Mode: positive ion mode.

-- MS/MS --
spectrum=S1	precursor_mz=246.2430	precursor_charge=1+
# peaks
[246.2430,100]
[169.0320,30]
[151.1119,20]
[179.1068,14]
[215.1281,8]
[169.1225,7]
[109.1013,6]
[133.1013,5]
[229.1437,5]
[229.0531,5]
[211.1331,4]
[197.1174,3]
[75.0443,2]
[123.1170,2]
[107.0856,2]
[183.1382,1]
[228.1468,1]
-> Tentative composition C14H32NO2+. This scan alone may not settle the call. Eluted at 446 s.

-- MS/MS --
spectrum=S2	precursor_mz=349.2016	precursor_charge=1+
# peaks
[349.2008,100] (C20H29O5+ precursor)
[101.0599,92] (C5H9O2+)
[317.0960,78]
[275.0853,39]
[109.1014,35] (C8H13+)
[331.1910,35] (C20H27O4+)
[145.1014,34]
[313.1788,29]
[119.0856,29] (C9H11+)
[107.0858,29] (C8H11+)
[95.0856,29] (C7H11+)
[129.0185,28] (C5H5O4+)
[157.1016,28] (C12H13+)
[131.0857,27]
[143.0856,26] (C11H11+)
[81.0701,26] (C6H9+)
[105.0701,25] (C8H9+)
[285.1853,25] (C19H25O2+)
[183.1174,24] (C14H15+)
[133.1013,24] (C10H13+)
[93.0700,24] (C7H9+)
[159.1170,22] (C12H15+)
[95.0493,20] (C6H7O+)
[225.1283,20]
[211.1122,20]
[121.1014,20] (C9H13+)
[151.0756,19] (C9H11O2+)
[171.1171,19] (C13H15+)
[229.1226,19] (C15H17O2+)
[161.0963,19] (C11H13O+)
[123.0807,18] (C8H11O+)
[197.1329,18] (C15H17+)
[173.0965,18] (C12H13O+)
[243.1389,18] (C16H19O2+)
[169.1012,18] (C13H13+)
[187.1118,17] (C13H15O+)
-> Ion C20H29O5+, likely [M+H]+ of C20H28O5; structure open. Estimated probability 0.83. Eluted at 436 s.
Chance of each structure for C20H28O5 [M+H]+: 6% CC(C)C12C=C3C(O)CC4C5(C)CCC(OC5=O)C4(C)C3(CC1)OO2; 4% Plicatilisin A, CC(C)C1C(O)C(O)C2=C3OC(=O)C4=C3C(C)(CCC4O)CCC21C; 90% not listed

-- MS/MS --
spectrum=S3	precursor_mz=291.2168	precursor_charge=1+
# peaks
[155.1068,100] (C9H15O2+)
[123.0806,83] (C8H11O+)
[95.0856,70] (C7H11+)
[205.1590,66] (C14H21O+)
[99.0442,62] (C5H7O2+)
[81.0701,61] (C6H9+)
[109.1013,60] (C8H13+)
[163.1483,52] (C12H19+)
[187.1484,47] (C14H19+)
[131.0704,43] (C6H11O3+)
[145.1014,41]
[121.1013,39] (C9H13+)
[93.0700,37] (C7H9+)
[107.0856,37] (C8H11+)
[199.1485,35]
[223.1692,34] (C14H23O2+)
[157.1014,27] (C12H13+)
[245.1537,25]
[217.1591,25]
[79.0545,24] (C6H7+)
[135.0806,24] (C9H11O+)
[131.0857,24]
[273.1478,23]
[237.1850,23] (C15H25O2+)
[127.1119,22] (C8H15O+)
[157.0862,21] (C8H13O3+)
[149.0963,21] (C10H13O+)
[119.0857,20] (C9H11+)
[105.0700,20] (C8H9+)
[159.1171,20] (C12H15+)
[177.1640,20] (C13H21+)
[241.1583,19]
[133.1013,19] (C10H13+)
[163.1120,18]
[171.1170,18]
[141.0911,18] (C8H13O2+)
-> Tentative composition C15H31O5+. Estimated probability 0.85. Eluted at 436 s.

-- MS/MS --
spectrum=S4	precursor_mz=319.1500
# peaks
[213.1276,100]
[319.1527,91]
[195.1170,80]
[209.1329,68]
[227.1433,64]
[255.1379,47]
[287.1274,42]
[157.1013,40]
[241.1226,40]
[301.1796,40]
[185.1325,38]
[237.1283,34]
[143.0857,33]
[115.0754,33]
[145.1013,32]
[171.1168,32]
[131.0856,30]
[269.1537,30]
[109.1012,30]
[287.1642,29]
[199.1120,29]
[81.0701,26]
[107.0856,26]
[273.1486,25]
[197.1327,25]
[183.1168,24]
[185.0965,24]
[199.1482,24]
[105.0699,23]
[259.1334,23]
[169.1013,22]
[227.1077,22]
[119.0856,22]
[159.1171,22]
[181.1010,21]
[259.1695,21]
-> Likely calcium adduct ion: CaC13H29NO3S+. Estimated probability 0.56. Eluted at 438 s.

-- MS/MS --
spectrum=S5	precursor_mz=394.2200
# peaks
[155.0704,100] (C8H11O3+)
[87.0442,74] (C4H7O2+)
[101.0598,49] (C5H9O2+)
[119.0704,48] (C5H11O3+)
[173.0811,46] (C8H13O4+)
[205.1073,44] (C9H17O5+)
[259.1175,22] (C12H19O6+)
[255.1745,19] (C18H23O+)
[291.1438,18] (C14H22NNaO4+•)
[187.0967,14] (C9H15O4+)
[362.2695,12]
[109.1013,12] (C8H13+)
[271.1693,11] (C18H23O2+)
[241.1068,7] (C12H17O5+)
[191.0917,6] (C8H15O5+)
[344.1864,6]
[253.1590,5] (C18H21O+)
[299.1642,4] (C19H23O3+)
[105.0547,4]
[273.1328,3]
-> Tentative composition C19H33NNaO6+. Another ion of the same compound would help confirm this. Estimated probability 0.56. Eluted at 451 s.

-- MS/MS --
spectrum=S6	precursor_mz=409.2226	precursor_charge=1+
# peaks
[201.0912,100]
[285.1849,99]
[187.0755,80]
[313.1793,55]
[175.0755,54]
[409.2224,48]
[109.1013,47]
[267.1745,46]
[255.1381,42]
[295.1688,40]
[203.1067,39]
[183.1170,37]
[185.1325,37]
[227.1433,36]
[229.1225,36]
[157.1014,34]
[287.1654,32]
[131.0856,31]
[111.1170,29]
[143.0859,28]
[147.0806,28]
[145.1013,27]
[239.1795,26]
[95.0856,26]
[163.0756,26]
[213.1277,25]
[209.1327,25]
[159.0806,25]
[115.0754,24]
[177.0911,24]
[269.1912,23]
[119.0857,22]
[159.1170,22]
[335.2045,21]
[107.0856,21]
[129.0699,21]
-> Formula candidates: C22H33O7+ (score 0.88, explains 95%). The first would be C22H32O7 as [M+H]+. Under C22H33O7+: fragments: 313.1793 C20H25O3+, 295.1688 C20H23O2+, 287.1654 C18H23O3+, 285.1849 C19H25O2+, 269.1912 C19H25O+, 267.1745 C19H23O+, 239.1795 C18H23+, 229.1225 C15H17O2+, 227.1433 C16H19O+, 213.1277 C15H17O+, 209.1327 C16H17+, 203.1067 C13H15O2+, 201.0912 C13H13O2+, 187.0755 C12H11O2+, 185.1325 C14H17+, 183.1170 C14H15+, 177.0911 C11H13O2+, 175.0755 C11H11O2+, 163.0756 C10H11O2+, 159.1170 C12H15+, 159.0806 C11H11O+, 157.1014 C12H13+, 147.0806 C10H11O+, 143.0859 C11H11+, 129.0699 C10H9+, 119.0857 C9H11+, 115.0754 C6H11O2+, 111.1170 C8H15+, 109.1013 C8H13+, 107.0856 C8H11+, 95.0856 C7H11+. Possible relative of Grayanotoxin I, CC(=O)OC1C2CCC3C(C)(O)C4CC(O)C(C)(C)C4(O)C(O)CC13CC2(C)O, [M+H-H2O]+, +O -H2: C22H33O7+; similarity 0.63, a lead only. Eluted at 448 s.

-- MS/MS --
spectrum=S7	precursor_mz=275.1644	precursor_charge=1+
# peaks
[275.1642,100] (C17H23O3+ precursor)
[243.0846,99]
[197.1327,62] (C15H17+)
[215.1431,48] (C15H19O+)
[257.1538,46] (C17H21O2+)
[183.1172,37] (C14H15+)
[215.0896,37]
[243.1358,34]
[119.0857,32] (C9H11+)
[201.1275,30] (C14H17O+)
[161.0963,30] (C11H13O+)
[157.1014,28] (C12H13+)
[159.1170,28] (C12H15+)
[145.1012,28]
[105.0699,26] (C8H9+)
[169.1014,25] (C13H13+)
[173.1329,24] (C13H17+)
[247.1826,24]
[131.0857,24]
[187.1482,23] (C14H19+)
[147.1170,23] (C11H15+)
[155.0856,23] (C12H11+)
[143.0857,22] (C11H11+)
[187.1117,22] (C13H15O+)
[173.0963,22] (C12H13O+)
[215.1078,21] (C14H15O2+)
[81.0701,21] (C6H9+)
[171.1173,21] (C13H15+)
[147.0806,20] (C10H11O+)
[107.0857,20] (C8H11+)
[229.1564,19]
[93.0699,18] (C7H9+)
[133.1013,17] (C10H13+)
[211.1487,17] (C16H19+)
[159.0806,16] (C11H11O+)
[243.1114,16]
-> The ion is C17H23O3+. Estimated probability 0.99. Eluted at 439 s.

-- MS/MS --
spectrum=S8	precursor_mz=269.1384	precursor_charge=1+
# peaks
[219.1381,100]
[173.1327,50] (C13H17+)
[237.1116,31] (C13H17O4+)
[219.1036,26]
[191.1068,16] (C12H15O2+)
[191.1431,16] (C13H19O+)
[177.0912,15] (C11H13O2+)
[195.1173,14]
[131.0856,13]
[209.1331,12]
[145.1012,12]
[99.0441,10] (C5H7O2+)
[251.1648,10]
[251.1283,9] (C14H19O4+)
[149.0963,8] (C10H13O+)
[159.0806,6] (C11H11O+)
[115.0390,6] (C5H7O3+)
[195.1013,5] (C11H15O3+)
[139.0390,5] (C7H7O3+)
[107.0856,4] (C8H11+)
[135.0804,4] (C9H11O+)
[163.0756,4] (C10H11O2+)
[209.1168,4] (C12H17O3+)
[119.0856,4]
[105.0700,4]
[205.0860,4]
[201.0912,4]
[163.1119,3]
[173.0975,3]
[93.0699,3]
[133.1011,3]
[269.1364,3] (C14H21O5+ precursor)
-> The ion is C14H21O5+. Estimated probability 0.91. Eluted at 455 s.

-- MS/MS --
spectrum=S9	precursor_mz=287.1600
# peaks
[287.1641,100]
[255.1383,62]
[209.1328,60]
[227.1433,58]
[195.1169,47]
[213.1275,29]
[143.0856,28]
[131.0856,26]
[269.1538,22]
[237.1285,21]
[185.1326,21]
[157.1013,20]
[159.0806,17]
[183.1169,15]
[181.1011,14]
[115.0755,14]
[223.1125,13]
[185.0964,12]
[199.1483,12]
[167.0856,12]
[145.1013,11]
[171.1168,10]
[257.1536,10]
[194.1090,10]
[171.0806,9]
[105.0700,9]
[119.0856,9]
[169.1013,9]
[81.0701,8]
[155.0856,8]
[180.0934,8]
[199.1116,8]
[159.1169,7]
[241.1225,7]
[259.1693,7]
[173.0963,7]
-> Low-mass fragments fit 159.1169 C12H15+, 119.0856 C9H11+, 115.0755 C6H11O2+, 105.0700 C8H9+, 81.0701 C6H9+. Eluted at 445 s.

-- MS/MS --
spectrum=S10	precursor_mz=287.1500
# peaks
[177.0913,100] (C11H13O2+)
[237.1119,77] (C13H17O4+)
[255.1211,76]
[205.0863,39] (C12H13O3+)
[149.0963,35] (C10H13O+)
[209.1168,34] (C12H17O3+)
[163.0756,29]
[213.1278,19]
[195.1013,18] (C11H15O3+)
[223.0958,17] (C12H15O4+)
[135.0805,15] (C9H11O+)
[159.0807,15] (C11H11O+)
[195.1172,14]
[131.0857,13]
[227.1431,11]
[107.0856,9] (C8H11+)
[209.1333,8]
[115.0754,8] (C6H11O2+)
[187.0756,7] (C12H11O2+)
[185.1327,7]
[105.0700,6] (C8H9+)
[121.1013,6] (C9H13+)
[145.1015,5]
[93.0700,5] (C7H9+)
[143.0858,5] (C11H11+)
[191.1070,5] (C12H15O2+)
[157.1013,5] (C12H13+)
[133.1013,5] (C10H13+)
[183.1170,4]
[81.0702,4] (C6H9+)
[155.0706,4] (C8H11O3+)
[227.1261,4]
[119.0857,4] (C9H11+)
[117.0700,4]
[121.0651,4]
[91.0543,4]
-> Tentative composition C14H23O6+. Another ion of the same compound would help confirm this. Estimated probability 0.77. Eluted at 437 s.

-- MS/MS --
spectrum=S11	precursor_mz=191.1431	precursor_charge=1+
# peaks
[191.1432,100] (C13H19O+ precursor)
[173.0963,27]
[131.0857,26]
[145.1014,22]
[173.1326,14] (C13H17+)
[133.1012,13] (C10H13+)
[105.0700,13] (C8H9+)
[149.0962,9] (C10H13O+)
[107.0856,8] (C8H11+)
[135.0806,8] (C9H11O+)
[131.0494,8]
[163.1123,8] (C11H15O+)
[163.0756,7]
[117.0700,7] (C9H9+)
[93.0700,7] (C7H9+)
[121.1014,7] (C9H13+)
[91.0544,6] (C7H7+)
[147.1170,6] (C11H15+)
[119.0857,5] (C9H11+)
[103.0542,5] (C8H7+)
[149.1328,4] (C11H17+)
[121.0651,4] (C8H9O+)
[109.1013,4] (C8H13+)
[109.0647,4] (C7H9O+)
[81.0701,3] (C6H9+)
[135.1170,3] (C10H15+)
[117.0550,3]
[159.0805,3]
[163.1478,3] (C12H19+)
[95.0856,3] (C7H11+)
[162.1042,3] (C11H14O+•)
[145.0650,3]
[149.0599,3]
[147.0801,2] (C10H11O+)
[79.0544,2] (C6H7+)
[95.0492,2] (C6H7O+)
-> The ion is C13H19O+. Estimated probability 1.00. Eluted at 443 s.

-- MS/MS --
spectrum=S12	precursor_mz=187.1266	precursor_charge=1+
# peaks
[88.0217,100] (C3H6NS+)
[109.1013,89] (C8H13+)
[187.1266,52] (C9H19N2S+ precursor)
[83.0857,23] (C6H11+)
[159.0443,11]
[145.1013,11]
[95.0857,9] (C7H11+)
[159.1171,9]
[131.0855,8]
[137.0961,8]
[159.0807,6]
[81.0701,5] (C6H9+)
[173.1170,5]
[155.1066,5]
[131.0491,5]
[127.1118,4]
[142.0686,4] (C7H12NS+)
[105.0483,4]
[143.0857,3]
-> Ion C9H19N2S+, likely [M+H]+ of C9H18N2S; structure open. Estimated probability 0.77. Eluted at 438 s.
Chance of each structure for C9H18N2S [M+H]+: 38% 3-cyclohexyl-1,1-dimethylthiourea, CN(C)C(=S)NC1CCCCC1; 62% not listed

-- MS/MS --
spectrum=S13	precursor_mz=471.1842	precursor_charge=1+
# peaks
[471.1843,100] (C20H32NaO11+ precursor)
[281.0996,41] (C12H18NaO6+)
[299.1100,24] (C12H20NaO7+)
[195.0631,24] (C8H12NaO4+)
[367.1369,17] (C16H24NaO8+)
[213.0737,17] (C8H14NaO5+)
[385.1475,16] (C16H26NaO9+)
-> [M+Na]+ of C20H32O11, probably CC(O)CC(=O)OC(C)CC(=O)OC(C)CC(=O)OC(C)CC(=O)OC(C)CC(=O)O. Estimated probability 0.78. Eluted at 433 s.
Chance of each structure for C20H32O11 [M+Na]+: 78% CC(O)CC(=O)OC(C)CC(=O)OC(C)CC(=O)OC(C)CC(=O)OC(C)CC(=O)O; 22% not listed

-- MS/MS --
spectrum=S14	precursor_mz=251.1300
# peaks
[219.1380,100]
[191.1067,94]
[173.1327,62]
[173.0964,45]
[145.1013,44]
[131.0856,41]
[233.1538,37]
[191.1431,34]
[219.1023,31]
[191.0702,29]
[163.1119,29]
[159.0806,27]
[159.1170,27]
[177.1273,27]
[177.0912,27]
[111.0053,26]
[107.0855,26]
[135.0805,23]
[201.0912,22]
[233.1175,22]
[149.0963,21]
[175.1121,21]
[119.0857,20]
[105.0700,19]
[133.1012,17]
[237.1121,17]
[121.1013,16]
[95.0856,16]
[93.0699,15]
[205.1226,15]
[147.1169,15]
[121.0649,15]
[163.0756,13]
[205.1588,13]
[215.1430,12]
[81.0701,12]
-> Low-mass fragments fit 173.1327 C13H17+, 159.1170 C12H15+, 149.0963 C10H13O+, 147.1169 C11H15+, 133.1012 C10H13+, 121.1013 C9H13+, 119.0857 C9H11+, 107.0855 C8H11+, 105.0700 C8H9+, 95.0856 C7H11+, 93.0699 C7H9+, 81.0701 C6H9+. Eluted at 449 s.

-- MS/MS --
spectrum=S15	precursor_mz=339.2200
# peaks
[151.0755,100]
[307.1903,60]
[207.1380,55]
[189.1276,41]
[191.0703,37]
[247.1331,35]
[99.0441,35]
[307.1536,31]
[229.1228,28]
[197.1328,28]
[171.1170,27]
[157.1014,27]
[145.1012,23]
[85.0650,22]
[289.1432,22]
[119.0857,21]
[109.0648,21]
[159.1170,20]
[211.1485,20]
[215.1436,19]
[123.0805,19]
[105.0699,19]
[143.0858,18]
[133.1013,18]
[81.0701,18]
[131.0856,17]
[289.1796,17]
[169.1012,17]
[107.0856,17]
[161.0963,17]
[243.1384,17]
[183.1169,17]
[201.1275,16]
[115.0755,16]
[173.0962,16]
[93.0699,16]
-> Low-mass fragments fit 159.1170 C12H15+, 133.1013 C10H13+, 123.0805 C8H11O+, 119.0857 C9H11+, 115.0755 C6H11O2+, 109.0648 C7H9O+, 107.0856 C8H11+, 105.0699 C8H9+, 99.0441 C5H7O2+, 93.0699 C7H9+, 85.0650 C5H9O+, 81.0701 C6H9+. Eluted at 438 s.

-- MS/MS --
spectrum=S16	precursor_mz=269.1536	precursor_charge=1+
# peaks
[209.1328,100] (C16H17+)
[195.1170,90] (C15H15+)
[237.1111,80]
[219.1018,72]
[269.1558,39] (C18H21O2+ precursor)
[191.1068,38] (C12H15O2+)
[99.0441,27] (C5H7O2+)
[251.1278,25]
[177.0912,19] (C11H13O2+)
[139.0391,14]
[194.1091,12] (C15H14+•)
[219.1348,12]
[149.0962,9] (C10H13O+)
[201.0911,9] (C13H13O2+)
[180.0934,8]
[181.1014,8] (C14H13+)
[179.0857,8] (C14H11+)
[167.0854,8] (C13H11+)
[173.0961,7] (C12H13O+)
[255.1227,7]
[131.0856,6]
[165.0698,6] (C13H9+)
[125.0962,6] (C8H13O+)
[151.0756,6] (C9H11O2+)
[173.1326,6] (C13H17+)
[159.0807,5] (C11H11O+)
[145.1012,5]
[105.0700,4] (C8H9+)
[163.1118,4] (C11H15O+)
[135.0804,4] (C9H11O+)
[193.1013,4] (C15H13+)
[115.0390,4]
[121.0649,4]
[251.1629,4]
[119.0492,4]
[147.0441,3]
-> Tentative composition C18H21O2+. Estimated probability 0.56. Eluted at 453 s.

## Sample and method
Source given for the study: environmental samples
Mass spectrometer: Q Exactive
Extract: solid-phase extraction (PPL)
Setting: coral reef, Moorea
Material: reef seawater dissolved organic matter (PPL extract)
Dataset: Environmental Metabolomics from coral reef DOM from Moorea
